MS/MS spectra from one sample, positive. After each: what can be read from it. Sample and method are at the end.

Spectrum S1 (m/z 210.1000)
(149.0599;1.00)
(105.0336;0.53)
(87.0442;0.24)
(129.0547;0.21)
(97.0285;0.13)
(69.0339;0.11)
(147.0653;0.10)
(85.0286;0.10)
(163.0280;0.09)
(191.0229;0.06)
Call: Fragments with one fitting formula: 87.0442 C4H7O2+. tR 0.4 min.

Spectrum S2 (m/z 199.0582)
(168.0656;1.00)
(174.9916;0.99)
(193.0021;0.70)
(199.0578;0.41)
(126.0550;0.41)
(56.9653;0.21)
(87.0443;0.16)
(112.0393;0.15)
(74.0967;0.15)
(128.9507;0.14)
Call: Ion formula probably C7H12NaO5+. This ion alone may not settle the call. Some main peaks are unassigned, so the spectrum may be mixed. tR 0.4 min.

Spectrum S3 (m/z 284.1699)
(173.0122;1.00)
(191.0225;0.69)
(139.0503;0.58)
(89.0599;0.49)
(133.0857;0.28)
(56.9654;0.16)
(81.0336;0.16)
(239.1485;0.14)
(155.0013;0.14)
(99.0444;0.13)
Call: Ion formula probably C11H26NO7+. This ion alone may not settle the call. Some main peaks are unassigned, so the spectrum may be mixed. tR 0.5 min.

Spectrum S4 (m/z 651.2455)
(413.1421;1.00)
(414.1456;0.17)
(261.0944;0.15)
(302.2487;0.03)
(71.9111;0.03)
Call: Ion formula probably C23H43N2O19+. This ion alone may not settle the call. tR 0.5 min.
Fragment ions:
- m/z 413.1421 C14H25N2O12+
- m/z 261.0944 C6H17N2O9+

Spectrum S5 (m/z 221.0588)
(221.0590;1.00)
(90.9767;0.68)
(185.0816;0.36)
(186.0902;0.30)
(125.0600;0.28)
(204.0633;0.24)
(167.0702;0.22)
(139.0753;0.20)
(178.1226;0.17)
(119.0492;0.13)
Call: Ion formula probably C10H10ClN4+. This scan alone may not settle the call. tR 1.0 min.

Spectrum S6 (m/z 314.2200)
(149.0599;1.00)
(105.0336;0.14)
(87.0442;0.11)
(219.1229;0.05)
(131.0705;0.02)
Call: Fragments with one fitting formula: 87.0442 C4H7O2+. tR 1.4 min.

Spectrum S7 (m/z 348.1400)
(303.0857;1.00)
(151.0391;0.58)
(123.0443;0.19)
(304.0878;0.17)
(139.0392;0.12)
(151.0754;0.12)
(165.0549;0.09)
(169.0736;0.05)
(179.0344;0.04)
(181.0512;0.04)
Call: Fragments with one fitting formula: 139.0392 C7H7O3+, 123.0443 C7H7O2+. tR 1.5 min.

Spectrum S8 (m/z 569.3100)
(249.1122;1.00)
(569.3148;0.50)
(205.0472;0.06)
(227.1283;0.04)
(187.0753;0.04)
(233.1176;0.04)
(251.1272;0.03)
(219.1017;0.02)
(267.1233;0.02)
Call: Ranked ion formulas (unconfirmed): C26H50O11P+ 0.32; C31H46NaO8+ 0.19. tR 2.1 min.

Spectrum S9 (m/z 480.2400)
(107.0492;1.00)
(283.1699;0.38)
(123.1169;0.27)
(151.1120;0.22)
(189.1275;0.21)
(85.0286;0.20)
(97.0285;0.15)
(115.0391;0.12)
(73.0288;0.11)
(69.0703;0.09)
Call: Fragments with one fitting formula: 123.1169 C9H15+, 115.0391 C5H7O3+, 85.0286 C4H5O2+, 73.0288 C3H5O2+, 69.0703 C5H9+. Ranked ion formulas (unconfirmed): C28H34NO6+ 0.13. tR 2.6 min.

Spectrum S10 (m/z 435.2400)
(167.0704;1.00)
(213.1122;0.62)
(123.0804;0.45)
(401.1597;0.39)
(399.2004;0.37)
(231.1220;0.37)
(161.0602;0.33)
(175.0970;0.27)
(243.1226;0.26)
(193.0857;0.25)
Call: Ranked ion formulas (unconfirmed): C24H35O7+ 0.15. tR 2.7 min.

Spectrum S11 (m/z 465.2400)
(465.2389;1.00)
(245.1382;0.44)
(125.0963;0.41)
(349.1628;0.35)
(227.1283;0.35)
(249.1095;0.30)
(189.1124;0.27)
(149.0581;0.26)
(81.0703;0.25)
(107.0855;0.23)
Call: Fragments with one fitting formula: 107.0855 C8H11+, 81.0703 C6H9+. tR 2.8 min.

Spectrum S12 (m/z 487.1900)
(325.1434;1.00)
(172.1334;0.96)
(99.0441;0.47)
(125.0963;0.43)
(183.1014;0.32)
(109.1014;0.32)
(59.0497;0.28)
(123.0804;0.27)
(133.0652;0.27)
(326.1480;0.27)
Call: Fragments with one fitting formula: 109.1014 C8H13+, 59.0497 C3H7O+. Ranked ion formulas (unconfirmed): C25H31N2O6S+ 0.15. tR 2.9 min.

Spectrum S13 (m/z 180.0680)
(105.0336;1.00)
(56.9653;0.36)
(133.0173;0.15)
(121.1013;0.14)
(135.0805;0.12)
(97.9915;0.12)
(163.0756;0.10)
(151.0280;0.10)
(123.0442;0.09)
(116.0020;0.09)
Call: Unknown. tR 2.9 min.

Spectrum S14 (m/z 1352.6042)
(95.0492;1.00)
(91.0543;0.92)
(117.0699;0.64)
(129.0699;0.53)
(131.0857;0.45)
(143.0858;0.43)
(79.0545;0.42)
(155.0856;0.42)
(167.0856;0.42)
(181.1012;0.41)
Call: Fragments with one fitting formula: 155.0856 C12H11+, 143.0858 C11H11+, 131.0857 C10H11+, 129.0699 C10H9+, 117.0699 C9H9+, 91.0543 C7H7+, 79.0545 C6H7+. Often a marker: 91.0543 (benzyl or tropylium); isomers are possible. tR 4.0 min.

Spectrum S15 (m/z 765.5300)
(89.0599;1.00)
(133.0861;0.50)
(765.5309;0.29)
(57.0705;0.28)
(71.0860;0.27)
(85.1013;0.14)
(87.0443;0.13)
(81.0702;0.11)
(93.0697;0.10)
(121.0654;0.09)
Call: Fragments with one fitting formula: 121.0654 C8H9O+, 93.0697 C7H9+, 89.0599 C4H9O2+, 87.0443 C4H7O2+, 85.1013 C6H13+, 81.0702 C6H9+, 71.0860 C5H11+, 57.0705 C4H9+. Often a marker: 89.0599 (polyethylene glycol unit); isomers are possible. tR 4.9 min.

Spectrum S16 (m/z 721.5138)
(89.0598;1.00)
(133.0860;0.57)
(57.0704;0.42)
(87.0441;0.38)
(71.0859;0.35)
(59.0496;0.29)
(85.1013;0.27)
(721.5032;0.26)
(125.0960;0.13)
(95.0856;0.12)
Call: Ion formula probably C38H73O12+. This ion alone may not settle the call. tR 5.0 min.
Fragment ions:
- m/z 721.5032 C38H73O12+ precursor
- m/z 133.0860 C6H13O3+
- m/z 125.0960 C8H13O+
- m/z 95.0856 C7H11+
- m/z 89.0598 C4H9O2+
- m/z 87.0441 C4H7O2+
- m/z 85.1013 C6H13+
- m/z 71.0859 C5H11+
- m/z 59.0496 C3H7O+
- m/z 57.0704 C4H9+

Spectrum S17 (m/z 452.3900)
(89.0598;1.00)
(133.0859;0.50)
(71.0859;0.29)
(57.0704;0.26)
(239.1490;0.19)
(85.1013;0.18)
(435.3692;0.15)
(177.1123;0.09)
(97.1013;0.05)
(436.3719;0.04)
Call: Fragments with one fitting formula: 89.0598 C4H9O2+, 85.1013 C6H13+, 71.0859 C5H11+, 57.0704 C4H9+. Often a marker: 89.0598 (polyethylene glycol unit); isomers are possible. tR 5.1 min.

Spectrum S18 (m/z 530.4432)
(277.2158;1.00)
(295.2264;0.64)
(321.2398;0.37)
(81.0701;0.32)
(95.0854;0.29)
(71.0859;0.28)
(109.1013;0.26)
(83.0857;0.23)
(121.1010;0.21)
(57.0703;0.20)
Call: Fragments with one fitting formula: 121.1010 C9H13+, 109.1013 C8H13+, 95.0854 C7H11+, 83.0857 C6H11+, 81.0701 C6H9+, 71.0859 C5H11+, 57.0703 C4H9+. tR 5.1 min.

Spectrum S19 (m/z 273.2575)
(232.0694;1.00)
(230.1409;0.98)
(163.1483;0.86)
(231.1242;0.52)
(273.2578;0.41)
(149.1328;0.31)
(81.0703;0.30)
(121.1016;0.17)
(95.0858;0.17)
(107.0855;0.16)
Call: Ion formula C20H33+; adduct and structure open. This scan alone may not settle the call. tR 5.3 min.

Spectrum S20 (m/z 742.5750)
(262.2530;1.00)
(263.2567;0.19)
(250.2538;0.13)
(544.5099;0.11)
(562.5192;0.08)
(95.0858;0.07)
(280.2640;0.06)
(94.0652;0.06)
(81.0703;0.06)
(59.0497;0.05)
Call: Ion formula probably C42H81NO7P+. This spectrum alone may not be enough to confirm it. tR 6.2 min.
Fragment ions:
- m/z 562.5192 C36H68NO3+
- m/z 544.5099 C36H66NO2+
- m/z 280.2640 C18H34NO+
- m/z 262.2530 C18H32N+
- m/z 250.2538 C17H32N+
- m/z 95.0858 C7H11+
- m/z 94.0652 C6H8N+
- m/z 81.0703 C6H9+
- m/z 59.0497 C3H7O+

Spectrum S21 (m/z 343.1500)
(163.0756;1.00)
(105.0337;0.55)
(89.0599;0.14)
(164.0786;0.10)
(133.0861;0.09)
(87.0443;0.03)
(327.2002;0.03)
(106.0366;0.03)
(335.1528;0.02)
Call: Ranked ion formulas (unconfirmed): C15H23N2O7+ 0.55. If right, neutral C15H22N2O7, [M+H]+. Assuming C15H23N2O7+: main product ions: 163.0756 C10H11O2+, 133.0861 C6H13O3+, 105.0337 C7H5O+, 89.0599 C4H9O2+. tR 6.3 min.

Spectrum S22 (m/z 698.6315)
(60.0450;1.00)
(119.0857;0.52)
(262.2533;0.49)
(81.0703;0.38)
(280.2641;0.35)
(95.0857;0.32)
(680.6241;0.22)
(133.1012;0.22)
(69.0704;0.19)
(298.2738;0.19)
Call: Ion formula probably C42H84NO6+. tR 6.3 min.
Fragment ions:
- m/z 298.2738 C18H36NO2+
- m/z 280.2641 C18H34NO+
- m/z 262.2533 C18H32N+
- m/z 133.1012 C10H13+
- m/z 119.0857 C9H11+
- m/z 95.0857 C7H11+
- m/z 81.0703 C6H9+
- m/z 69.0704 C5H9+
- m/z 60.0450 C2H6NO+

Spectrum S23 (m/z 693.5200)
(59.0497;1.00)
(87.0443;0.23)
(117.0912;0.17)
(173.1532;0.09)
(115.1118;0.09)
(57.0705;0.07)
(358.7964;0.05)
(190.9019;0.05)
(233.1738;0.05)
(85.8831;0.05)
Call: Fragments with one fitting formula: 87.0443 C4H7O2+, 59.0497 C3H7O+, 57.0705 C4H9+. Ranked ion formulas (unconfirmed): C43H69N2O5+ 0.14; C36H74N2O8P+ 0.13. tR 6.5 min.

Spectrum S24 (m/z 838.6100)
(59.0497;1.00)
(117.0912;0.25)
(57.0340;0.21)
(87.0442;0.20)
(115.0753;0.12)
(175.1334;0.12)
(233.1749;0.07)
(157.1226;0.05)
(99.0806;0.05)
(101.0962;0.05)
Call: Fragments with one fitting formula: 157.1226 C9H17O2+, 87.0442 C4H7O2+, 59.0497 C3H7O+, 57.0340 C3H5O+. tR 6.5 min.

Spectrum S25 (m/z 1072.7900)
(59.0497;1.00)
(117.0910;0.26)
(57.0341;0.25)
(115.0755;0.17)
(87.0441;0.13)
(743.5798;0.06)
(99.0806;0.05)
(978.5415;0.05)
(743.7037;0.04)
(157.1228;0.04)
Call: Fragments with one fitting formula: 87.0441 C4H7O2+, 59.0497 C3H7O+, 57.0341 C3H5O+. tR 7.0 min.

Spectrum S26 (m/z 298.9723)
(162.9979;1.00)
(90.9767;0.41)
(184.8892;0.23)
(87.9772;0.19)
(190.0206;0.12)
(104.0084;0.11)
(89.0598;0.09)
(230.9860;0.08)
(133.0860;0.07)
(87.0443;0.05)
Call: Fragments with one fitting formula: 89.0598 C4H9O2+, 87.0443 C4H7O2+. tR 7.5 min.

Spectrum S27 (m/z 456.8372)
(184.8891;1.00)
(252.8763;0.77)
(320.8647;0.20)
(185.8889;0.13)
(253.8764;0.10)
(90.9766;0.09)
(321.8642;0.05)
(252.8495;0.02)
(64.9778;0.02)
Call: Likely inorganic or metal-containing ion. tR 7.7 min.

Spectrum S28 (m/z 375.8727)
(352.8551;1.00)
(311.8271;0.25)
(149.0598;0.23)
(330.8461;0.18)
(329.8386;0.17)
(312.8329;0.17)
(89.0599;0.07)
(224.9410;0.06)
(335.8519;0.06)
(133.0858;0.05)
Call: Likely inorganic or metal-containing ion. tR 7.9 min.

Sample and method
Species: Homo sapiens
Mass spectrometer: Q Exactive
Extract: ethanol-water (9:1)
Method: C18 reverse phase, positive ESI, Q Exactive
Time: day 4
Material: arm skin swab
Keywords: SEED, untargeted metabolomics, fecal
